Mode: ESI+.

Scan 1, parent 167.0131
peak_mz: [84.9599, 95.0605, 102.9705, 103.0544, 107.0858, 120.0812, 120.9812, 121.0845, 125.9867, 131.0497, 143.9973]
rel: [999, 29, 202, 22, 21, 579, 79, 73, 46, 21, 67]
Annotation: Probably not a sample metabolite as such: calcium adduct ion, CaC5H7N2O2+. Retention time: 1.7 min.

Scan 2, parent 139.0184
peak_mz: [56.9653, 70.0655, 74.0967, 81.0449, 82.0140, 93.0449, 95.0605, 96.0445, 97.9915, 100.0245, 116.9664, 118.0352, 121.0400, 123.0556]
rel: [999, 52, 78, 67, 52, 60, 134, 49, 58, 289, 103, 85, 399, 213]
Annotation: Likely inorganic or metal-containing ion. This scan alone may not settle the call. Retention time: 1.7 min.

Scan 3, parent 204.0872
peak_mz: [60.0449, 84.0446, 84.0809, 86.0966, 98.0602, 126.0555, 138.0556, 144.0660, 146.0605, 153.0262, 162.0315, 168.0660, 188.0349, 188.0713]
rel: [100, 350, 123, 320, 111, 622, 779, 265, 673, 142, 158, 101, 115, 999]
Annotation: Ion formula C8H14NO5+; adduct and structure open. Retention time: 1.7 min.
Annotated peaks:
- m/z 60.0449 C2H6NO+
- m/z 84.0446 C4H6NO+
- m/z 84.0809 C5H10N+
- m/z 86.0966 C5H12N+
- m/z 98.0602 C5H8NO+
- m/z 126.0555 C6H8NO2+ (C2H6O3 lost)
- m/z 138.0556 C7H8NO2+ (CH6O3 lost)
- m/z 144.0660 C6H10NO3+ (C2H4O2 lost)
- m/z 168.0660 C8H10NO3+ (2 H2O lost)

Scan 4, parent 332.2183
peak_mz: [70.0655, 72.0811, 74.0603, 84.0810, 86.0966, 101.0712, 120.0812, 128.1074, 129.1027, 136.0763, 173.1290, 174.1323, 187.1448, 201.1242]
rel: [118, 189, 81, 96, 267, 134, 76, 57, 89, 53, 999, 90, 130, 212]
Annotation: Likely formula C15H29N3O5 ([M+H]+, ion C15H30N3O5+). Retention time: 1.8 min.
Annotated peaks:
- m/z 70.0655 C4H8N+
- m/z 72.0811 C4H10N+
- m/z 74.0603 C3H8NO+
- m/z 84.0810 C5H10N+
- m/z 86.0966 C5H12N+
- m/z 101.0712 C4H9N2O+
- m/z 120.0812 C8H10N+
- m/z 128.1074 C7H14NO+
- m/z 129.1027 C6H13N2O+
- m/z 136.0763 C8H10NO+
- m/z 173.1290 C8H17N2O2+
- m/z 187.1448 C9H19N2O2+
- m/z 201.1242 C9H17N2O3+
Chance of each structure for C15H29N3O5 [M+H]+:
- Thr-Val-Leu, CC(C)CC(NC(=O)C(NC(=O)C(N)C(C)O)C(C)C)C(=O)O: 0.20
- Thr-Val-Ile, CCC(C)C(NC(=O)C(NC(=O)C(N)C(C)O)C(C)C)C(=O)O: 0.14
- other: 0.66

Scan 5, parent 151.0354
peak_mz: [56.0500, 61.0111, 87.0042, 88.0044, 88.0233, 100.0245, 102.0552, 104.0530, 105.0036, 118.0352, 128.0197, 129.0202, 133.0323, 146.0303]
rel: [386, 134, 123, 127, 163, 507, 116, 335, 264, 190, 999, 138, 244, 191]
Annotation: Probably not a sample metabolite as such: magnesium adduct ion, MgC5H7N2O2+. This scan alone may not settle the call. Retention time: 1.8 min.

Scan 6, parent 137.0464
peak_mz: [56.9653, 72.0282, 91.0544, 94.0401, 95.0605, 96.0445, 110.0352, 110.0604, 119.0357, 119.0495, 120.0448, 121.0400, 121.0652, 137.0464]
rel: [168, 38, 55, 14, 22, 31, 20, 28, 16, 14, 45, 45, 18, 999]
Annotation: Ion formula probably C5H5N4O+. Retention time: 1.8 min.

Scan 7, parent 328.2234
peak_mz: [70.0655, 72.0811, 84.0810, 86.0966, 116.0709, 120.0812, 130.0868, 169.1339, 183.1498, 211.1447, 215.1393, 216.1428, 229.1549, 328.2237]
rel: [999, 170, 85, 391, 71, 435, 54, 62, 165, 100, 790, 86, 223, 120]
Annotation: Tentatively CCC(C)C(NC(=O)C1CCCN1C(=O)C(N)C(C)C)C(=O)O or a related isomer (C16H29N3O4, [M+H]+). Retention time: 1.8 min.
Annotated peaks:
- m/z 70.0655 C4H8N+
- m/z 72.0811 C4H10N+
- m/z 84.0810 C5H10N+
- m/z 86.0966 C5H12N+
- m/z 116.0709 C5H10NO2+
- m/z 120.0812 C8H10N+
- m/z 130.0868 C6H12NO2+
- m/z 169.1339 C9H17N2O+
- m/z 183.1498 C10H19N2O+
- m/z 211.1447 C11H19N2O2+
- m/z 215.1393 C10H19N2O3+
- m/z 229.1549 C11H21N2O3+ (C5H9NO lost)
- m/z 328.2237 precursor
Chance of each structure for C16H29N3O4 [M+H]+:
- Ile-Pro-Val, CCC(C)C(N)C(=O)N1CCCC1C(=O)NC(C(=O)O)C(C)C: 0.28
- Leu-Pro-Val, CC(C)CC(N)C(=O)N1CCCC1C(=O)NC(C(=O)O)C(C)C: 0.10
- CCC(C)C(NC(=O)C1CCCN1C(=O)C(N)C(C)C)C(=O)O: 0.03
- other: 0.59

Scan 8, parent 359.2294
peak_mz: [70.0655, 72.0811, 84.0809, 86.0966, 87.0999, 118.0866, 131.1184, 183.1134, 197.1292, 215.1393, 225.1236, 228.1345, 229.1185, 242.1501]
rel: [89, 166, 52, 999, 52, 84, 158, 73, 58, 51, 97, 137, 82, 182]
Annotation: Tentatively Ile-Gln-Val, CCC(C)C(N)C(=O)NC(CCC(N)=O)C(=O)NC(C(=O)O)C(C)C or a related isomer (C16H30N4O5, [M+H]+). Retention time: 1.8 min.
Annotated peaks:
- m/z 70.0655 C4H8N+
- m/z 72.0811 C4H10N+
- m/z 84.0809 C5H10N+
- m/z 86.0966 C5H12N+
- m/z 118.0866 C5H12NO2+
- m/z 131.1184 C6H15N2O+
- m/z 183.1134 C9H15N2O2+
- m/z 197.1292 C10H17N2O2+
- m/z 215.1393 C10H19N2O3+
- m/z 225.1236 C11H17N2O3+
- m/z 228.1345 C10H18N3O3+
- m/z 229.1185 C10H17N2O4+
- m/z 242.1501 C11H20N3O3+
Chance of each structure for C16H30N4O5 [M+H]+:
- Ile-Gln-Val, CCC(C)C(N)C(=O)NC(CCC(N)=O)C(=O)NC(C(=O)O)C(C)C: 0.38
- Leu-Gln-Val, CC(C)CC(N)C(=O)NC(CCC(N)=O)C(=O)NC(C(=O)O)C(C)C: 0.11
- other: 0.51

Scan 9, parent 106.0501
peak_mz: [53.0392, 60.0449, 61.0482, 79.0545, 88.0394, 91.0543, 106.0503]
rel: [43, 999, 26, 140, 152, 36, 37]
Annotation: [M+H]+ of C3H7NO3, probably SERINE, NC(CO)C(=O)O. Likely class: Carboxylic acids and derivatives. Retention time: 1.8 min.
Annotated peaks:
- m/z 60.0449 C2H6NO+ (CH2O2 lost)
- m/z 88.0394 C3H6NO2+ (H2O lost)
- m/z 106.0503 precursor
Chance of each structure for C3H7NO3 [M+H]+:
- SERINE, NC(CO)C(=O)O: 0.84
- other: 0.16

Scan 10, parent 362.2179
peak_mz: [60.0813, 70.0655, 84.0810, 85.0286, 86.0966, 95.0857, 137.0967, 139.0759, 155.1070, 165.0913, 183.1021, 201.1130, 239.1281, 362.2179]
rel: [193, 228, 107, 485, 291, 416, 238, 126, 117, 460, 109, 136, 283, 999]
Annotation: Likely the lipid CAR 10:1;O3 (C17H31NO7, [M+H]+). Retention time: 1.8 min.
Annotated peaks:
- m/z 60.0813 C3H10N+
- m/z 70.0655 C4H8N+
- m/z 84.0810 C5H10N+
- m/z 85.0286 C4H5O2+
- m/z 86.0966 C5H12N+
- m/z 95.0857 C7H11+
- m/z 137.0967 C9H13O+
- m/z 139.0759 C8H11O2+
- m/z 155.1070 C9H15O2+
- m/z 165.0913 C10H13O2+
- m/z 183.1021 C10H15O3+
- m/z 201.1130 C10H17O4+
- m/z 362.2179 precursor

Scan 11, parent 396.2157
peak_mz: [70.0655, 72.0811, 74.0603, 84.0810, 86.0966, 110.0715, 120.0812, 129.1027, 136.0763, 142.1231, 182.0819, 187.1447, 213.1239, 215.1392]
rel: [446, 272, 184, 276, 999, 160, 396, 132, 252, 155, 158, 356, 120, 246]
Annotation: Low-mass fragments fit 142.1231 C8H16NO+, 136.0763 C8H10NO+, 129.1027 C6H13N2O+, 120.0812 C8H10N+, 110.0715 C5H8N3+, 86.0966 C5H12N+, 84.0810 C5H10N+, 74.0603 C3H8NO+, 72.0811 C4H10N+, 70.0655 C4H8N+. Retention time: 1.9 min.

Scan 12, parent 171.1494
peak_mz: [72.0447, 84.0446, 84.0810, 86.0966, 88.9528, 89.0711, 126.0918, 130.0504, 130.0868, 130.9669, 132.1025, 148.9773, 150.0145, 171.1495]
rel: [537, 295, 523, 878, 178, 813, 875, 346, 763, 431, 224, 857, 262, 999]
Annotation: Likely formula C9H18N2O ([M+H]+, ion C9H19N2O+). This scan alone may not settle the call. Retention time: 1.9 min.
Annotated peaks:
- m/z 72.0447 C3H6NO+ (C6H13N lost)
- m/z 84.0446 C4H6NO+ (C5H13N lost)
- m/z 84.0810 C5H10N+ (C4H9NO lost)
- m/z 86.0966 C5H12N+ (C4H7NO lost)
- m/z 89.0711 C3H9N2O+ (C6H10 lost)
- m/z 126.0918 C7H12NO+ (C2H7N lost)
- m/z 171.1495 precursor

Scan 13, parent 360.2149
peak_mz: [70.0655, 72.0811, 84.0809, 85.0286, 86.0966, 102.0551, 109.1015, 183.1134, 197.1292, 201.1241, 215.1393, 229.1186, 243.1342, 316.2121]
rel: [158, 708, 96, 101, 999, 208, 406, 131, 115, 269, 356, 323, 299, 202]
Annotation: Tentatively Ile-Glu-Val, CCC(C)C(N)C(=O)NC(CCC(=O)O)C(=O)NC(C(=O)O)C(C)C or a related isomer (C16H29N3O6, [M+H]+). Retention time: 1.9 min.
Annotated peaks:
- m/z 70.0655 C4H8N+
- m/z 72.0811 C4H10N+
- m/z 84.0809 C5H10N+
- m/z 85.0286 C4H5O2+
- m/z 86.0966 C5H12N+
- m/z 102.0551 C4H8NO2+
- m/z 109.1015 C8H13+
- m/z 183.1134 C9H15N2O2+
- m/z 197.1292 C10H17N2O2+
- m/z 201.1241 C9H17N2O3+
- m/z 215.1393 C10H19N2O3+
- m/z 229.1186 C10H17N2O4+
- m/z 243.1342 C11H19N2O4+
Chance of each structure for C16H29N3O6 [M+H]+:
- Ile-Glu-Val, CCC(C)C(N)C(=O)NC(CCC(=O)O)C(=O)NC(C(=O)O)C(C)C: 0.43
- Leu-Glu-Val, CC(C)CC(N)C(=O)NC(CCC(=O)O)C(=O)NC(C(=O)O)C(C)C: 0.09
- other: 0.48

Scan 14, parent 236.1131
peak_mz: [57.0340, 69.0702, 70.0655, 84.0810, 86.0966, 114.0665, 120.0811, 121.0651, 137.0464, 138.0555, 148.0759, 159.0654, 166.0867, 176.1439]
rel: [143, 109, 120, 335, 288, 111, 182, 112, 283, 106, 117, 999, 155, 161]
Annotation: Ion formula probably C9H18NO6+. Retention time: 1.9 min.
Annotated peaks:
- m/z 57.0340 C3H5O+
- m/z 69.0702 C5H9+
- m/z 121.0651 C8H9O+
- m/z 159.0654 C7H11O4+ (C2H7NO2 lost)

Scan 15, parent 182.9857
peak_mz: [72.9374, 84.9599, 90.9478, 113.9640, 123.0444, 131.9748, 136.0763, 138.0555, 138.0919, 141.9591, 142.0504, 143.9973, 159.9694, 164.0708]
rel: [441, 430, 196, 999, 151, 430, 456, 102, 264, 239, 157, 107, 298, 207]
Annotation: Probably not a sample metabolite as such: iron adduct ion, FeC5H7N2O2+. Retention time: 1.9 min.

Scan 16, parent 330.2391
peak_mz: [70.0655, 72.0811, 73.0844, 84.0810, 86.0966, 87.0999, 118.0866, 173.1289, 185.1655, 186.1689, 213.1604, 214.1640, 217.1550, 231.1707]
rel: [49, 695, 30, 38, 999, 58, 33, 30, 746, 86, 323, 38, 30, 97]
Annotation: Likely formula C16H31N3O4 ([M+H]+, ion C16H32N3O4+). Likely class: Polypeptides. Retention time: 2.0 min.
Annotated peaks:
- m/z 70.0655 C4H8N+
- m/z 72.0811 C4H10N+
- m/z 86.0966 C5H12N+
- m/z 185.1655 C10H21N2O+
- m/z 213.1604 C11H21N2O2+
- m/z 231.1707 C11H23N2O3+ (C5H9NO lost)
Chance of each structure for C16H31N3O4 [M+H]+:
- Leu-Val-Val, CC(C)CC(N)C(=O)NC(C(=O)NC(C(=O)O)C(C)C)C(C)C: 0.11
- Ile-Val-Val, CCC(C)C(N)C(=O)NC(C(=O)NC(C(=O)O)C(C)C)C(C)C: 0.05
- Val-Ile-Val, CCC(C)C(NC(=O)C(N)C(C)C)C(=O)NC(C(=O)O)C(C)C: 0.05
- Val-Leu-Val, CC(C)CC(NC(=O)C(N)C(C)C)C(=O)NC(C(=O)O)C(C)C: 0.03
- other: 0.76

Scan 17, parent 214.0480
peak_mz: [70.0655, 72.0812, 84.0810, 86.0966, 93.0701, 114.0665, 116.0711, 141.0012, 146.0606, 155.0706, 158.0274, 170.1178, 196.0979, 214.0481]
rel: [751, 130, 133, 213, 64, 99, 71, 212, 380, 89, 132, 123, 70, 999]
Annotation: Ion formula probably C10H9NNaO3+. Retention time: 2.0 min.

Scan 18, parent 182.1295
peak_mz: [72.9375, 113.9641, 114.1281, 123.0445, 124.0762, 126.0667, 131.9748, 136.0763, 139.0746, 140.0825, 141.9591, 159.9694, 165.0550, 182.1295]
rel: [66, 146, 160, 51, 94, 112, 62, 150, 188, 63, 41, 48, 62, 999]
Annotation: Ion formula probably C9H16N3O+. This scan alone may not settle the call. Retention time: 2.0 min.
Annotated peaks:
- m/z 114.1281 C7H16N+ (C2N2O lost)
- m/z 124.0762 C7H10NO+ (C2H6N2 lost)
- m/z 126.0667 C5H8N3O+ (C4H8 lost)
- m/z 136.0763 C8H10NO+ (CH6N2 lost)
- m/z 139.0746 C6H9N3O+•
- m/z 140.0825 C6H10N3O+ (C3H6 lost)
- m/z 182.1295 precursor

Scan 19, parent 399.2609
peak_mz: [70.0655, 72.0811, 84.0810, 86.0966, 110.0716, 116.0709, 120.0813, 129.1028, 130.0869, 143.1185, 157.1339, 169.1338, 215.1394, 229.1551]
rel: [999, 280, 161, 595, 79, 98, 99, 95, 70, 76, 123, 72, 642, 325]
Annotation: Tentatively CCC(C)C(NC(=O)C1CCCN1C(=O)C(NC(=O)C(C)N)C(C)C)C(=O)O or a related isomer (C19H34N4O5, [M+H]+). Retention time: 2.1 min.
Annotated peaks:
- m/z 70.0655 C4H8N+
- m/z 72.0811 C4H10N+
- m/z 84.0810 C5H10N+
- m/z 86.0966 C5H12N+
- m/z 110.0716 C5H8N3+
- m/z 116.0709 C5H10NO2+
- m/z 120.0813 C8H10N+
- m/z 129.1028 C6H13N2O+
- m/z 130.0869 C6H12NO2+
- m/z 143.1185 C7H15N2O+
- m/z 157.1339 C8H17N2O+
- m/z 169.1338 C9H17N2O+
- m/z 215.1394 C10H19N2O3+
- m/z 229.1551 C11H21N2O3+
Chance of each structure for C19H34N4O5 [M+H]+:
- CCC(C)C(NC(=O)C1CCCN1C(=O)C(NC(=O)C(C)N)C(C)C)C(=O)O: 0.12
- CCC(C)C(NC(=O)C1CCCN1C(=O)C(C)NC(=O)C(N)C(C)C)C(=O)O (in silico): 0.04
- other: 0.84

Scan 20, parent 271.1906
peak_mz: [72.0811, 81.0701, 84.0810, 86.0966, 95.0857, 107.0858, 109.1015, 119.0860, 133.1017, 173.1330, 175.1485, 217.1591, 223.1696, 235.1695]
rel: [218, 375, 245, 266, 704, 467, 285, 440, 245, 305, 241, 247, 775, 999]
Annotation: Mass differences fit 2 H2O to 235.1695, 3 H2O to 217.1591. Low-mass fragments fit 109.1015 C8H13+, 107.0858 C8H11+, 95.0857 C7H11+, 86.0966 C5H12N+, 84.0810 C5H10N+, 81.0701 C6H9+, 72.0811 C4H10N+. Retention time: 2.1 min.

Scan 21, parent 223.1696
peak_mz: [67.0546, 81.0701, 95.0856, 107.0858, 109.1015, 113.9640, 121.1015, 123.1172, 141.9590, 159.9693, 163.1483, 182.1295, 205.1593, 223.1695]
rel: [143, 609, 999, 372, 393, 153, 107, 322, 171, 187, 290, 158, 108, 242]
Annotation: Likely formula C14H22O2 ([M+H]+, ion C14H23O2+). Retention time: 2.1 min.
Annotated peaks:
- m/z 67.0546 C5H7+
- m/z 81.0701 C6H9+
- m/z 95.0856 C7H11+
- m/z 107.0858 C8H11+
- m/z 109.1015 C8H13+
- m/z 123.1172 C9H15+
- m/z 163.1483 C12H19+ (C2H4O2 lost)
- m/z 205.1593 C14H21O+ (H2O lost)
- m/z 223.1695 precursor

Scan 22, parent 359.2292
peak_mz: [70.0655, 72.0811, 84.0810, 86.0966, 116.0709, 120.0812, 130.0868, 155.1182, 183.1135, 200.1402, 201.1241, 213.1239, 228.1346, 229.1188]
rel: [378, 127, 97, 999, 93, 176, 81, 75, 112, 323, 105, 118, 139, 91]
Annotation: Tentatively Asn-Leu-Ile, CCC(C)C(NC(=O)C(CC(C)C)NC(=O)C(N)CC(N)=O)C(=O)O or a related isomer (C16H30N4O5, [M+H]+). Likely class: Polypeptides. Retention time: 2.2 min.
Annotated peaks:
- m/z 70.0655 C4H8N+
- m/z 72.0811 C4H10N+
- m/z 84.0810 C5H10N+
- m/z 86.0966 C5H12N+
- m/z 116.0709 C5H10NO2+
- m/z 120.0812 C8H10N+
- m/z 130.0868 C6H12NO2+
- m/z 155.1182 C8H15N2O+
- m/z 183.1135 C9H15N2O2+
- m/z 200.1402 C9H18N3O2+
- m/z 201.1241 C9H17N2O3+
- m/z 213.1239 C10H17N2O3+
- m/z 228.1346 C10H18N3O3+
- m/z 229.1188 C10H17N2O4+

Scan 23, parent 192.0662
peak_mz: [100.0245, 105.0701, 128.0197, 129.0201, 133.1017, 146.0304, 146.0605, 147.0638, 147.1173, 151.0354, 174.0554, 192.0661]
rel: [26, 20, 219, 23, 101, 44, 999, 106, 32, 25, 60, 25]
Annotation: [M+H]+ of C10H9NO3; best candidate, uncertain: 5-hydroxyindole-3-acetic acid, O=C(O)Cc1c[nH]c2ccc(O)cc12. Retention time: 2.2 min.
Annotated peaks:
- m/z 146.0605 C9H8NO+ (CH2O2 lost)
- m/z 174.0554 C10H8NO2+ (H2O lost)
- m/z 192.0661 precursor
Chance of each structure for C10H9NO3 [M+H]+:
- 5-hydroxyindole-3-acetic acid, O=C(O)Cc1c[nH]c2ccc(O)cc12: 0.55
- (2-oxo-2,3-dihydro-1H-indol-3-yl)acetic acid, O=C(O)CC1C(O)=Nc2ccccc21: 0.07
- other: 0.38

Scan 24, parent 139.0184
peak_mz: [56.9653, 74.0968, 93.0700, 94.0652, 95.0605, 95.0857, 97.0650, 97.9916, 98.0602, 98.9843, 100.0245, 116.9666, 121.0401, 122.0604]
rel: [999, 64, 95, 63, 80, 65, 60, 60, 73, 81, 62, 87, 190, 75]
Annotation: Likely inorganic or metal-containing ion. This scan alone may not settle the call. Retention time: 2.2 min.

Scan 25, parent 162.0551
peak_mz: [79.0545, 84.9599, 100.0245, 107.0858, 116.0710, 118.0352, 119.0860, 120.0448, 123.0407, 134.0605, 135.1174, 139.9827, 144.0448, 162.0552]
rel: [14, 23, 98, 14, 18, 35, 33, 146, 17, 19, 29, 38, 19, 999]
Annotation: Ion formula probably C9H8NO2+. Retention time: 2.2 min.

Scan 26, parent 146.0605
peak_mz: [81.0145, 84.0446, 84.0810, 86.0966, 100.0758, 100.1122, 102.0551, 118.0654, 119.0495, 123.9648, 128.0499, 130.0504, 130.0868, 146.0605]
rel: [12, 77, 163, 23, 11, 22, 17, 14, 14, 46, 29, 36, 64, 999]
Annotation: Ion formula C9H8NO+; adduct and structure open. This scan alone may not settle the call. Retention time: 2.2 min.

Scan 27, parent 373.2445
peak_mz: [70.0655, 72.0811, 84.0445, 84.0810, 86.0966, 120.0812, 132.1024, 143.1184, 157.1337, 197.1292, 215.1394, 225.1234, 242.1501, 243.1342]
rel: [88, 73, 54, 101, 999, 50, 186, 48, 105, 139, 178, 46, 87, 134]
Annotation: Tentatively Gln-Leu-Ile, CCC(C)C(NC(=O)C(CC(C)C)NC(=O)C(N)CCC(N)=O)C(=O)O or a related isomer (C17H32N4O5, [M+H]+). Retention time: 2.2 min.
Annotated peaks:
- m/z 70.0655 C4H8N+
- m/z 72.0811 C4H10N+
- m/z 84.0445 C4H6NO+
- m/z 84.0810 C5H10N+
- m/z 86.0966 C5H12N+
- m/z 120.0812 C8H10N+
- m/z 132.1024 C6H14NO2+
- m/z 143.1184 C7H15N2O+
- m/z 157.1337 C8H17N2O+
- m/z 197.1292 C10H17N2O2+
- m/z 215.1394 C10H19N2O3+
- m/z 225.1234 C11H17N2O3+
- m/z 242.1501 C11H20N3O3+
- m/z 243.1342 C11H19N2O4+

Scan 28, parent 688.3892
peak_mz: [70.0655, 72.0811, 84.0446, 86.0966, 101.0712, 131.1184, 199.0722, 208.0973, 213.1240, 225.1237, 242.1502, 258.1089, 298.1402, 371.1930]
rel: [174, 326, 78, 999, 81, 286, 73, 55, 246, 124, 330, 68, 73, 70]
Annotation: Likely formula C30H53N7O11 ([M+H]+, ion C30H54N7O11+). Retention time: 2.3 min.
Annotated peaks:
- m/z 70.0655 C4H8N+
- m/z 72.0811 C4H10N+
- m/z 84.0446 C4H6NO+
- m/z 86.0966 C5H12N+
- m/z 101.0712 C4H9N2O+
- m/z 131.1184 C6H15N2O+
- m/z 208.0973 C11H14NO3+
- m/z 213.1240 C10H17N2O3+
- m/z 225.1237 C11H17N2O3+
- m/z 242.1502 C11H20N3O3+
- m/z 258.1089 C10H16N3O5+
- m/z 298.1402 C13H20N3O5+

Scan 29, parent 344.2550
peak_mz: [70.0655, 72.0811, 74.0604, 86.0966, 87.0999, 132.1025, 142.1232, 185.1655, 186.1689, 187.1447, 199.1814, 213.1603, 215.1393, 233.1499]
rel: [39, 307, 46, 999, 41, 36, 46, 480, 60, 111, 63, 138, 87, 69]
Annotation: Tentatively Val-Leu-Ile, CCC(C)C(NC(=O)C(CC(C)C)NC(=O)C(N)C(C)C)C(=O)O or a related isomer (C17H33N3O4, [M+H]+). Retention time: 2.3 min.
Annotated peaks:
- m/z 72.0811 C4H10N+
- m/z 74.0604 C3H8NO+
- m/z 86.0966 C5H12N+
- m/z 142.1232 C8H16NO+
- m/z 185.1655 C10H21N2O+
- m/z 187.1447 C9H19N2O2+
- m/z 199.1814 C11H23N2O+
- m/z 213.1603 C11H21N2O2+
- m/z 215.1393 C10H19N2O3+
- m/z 233.1499 C10H21N2O4+
Chance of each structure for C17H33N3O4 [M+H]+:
- Val-Ile-Ile, CCC(C)C(NC(=O)C(NC(=O)C(N)C(C)C)C(C)CC)C(=O)O: 0.06
- Val-Ile-Leu, CCC(C)C(NC(=O)C(N)C(C)C)C(=O)NC(CC(C)C)C(=O)O: 0.04
- Val-Leu-Ile, CCC(C)C(NC(=O)C(CC(C)C)NC(=O)C(N)C(C)C)C(=O)O: 0.03
- other: 0.87

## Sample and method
Source: Mus musculus
Mass spectrometer: Q-Exactive
This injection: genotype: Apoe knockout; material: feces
Dataset: ApoEKO IHC mousegut
Repository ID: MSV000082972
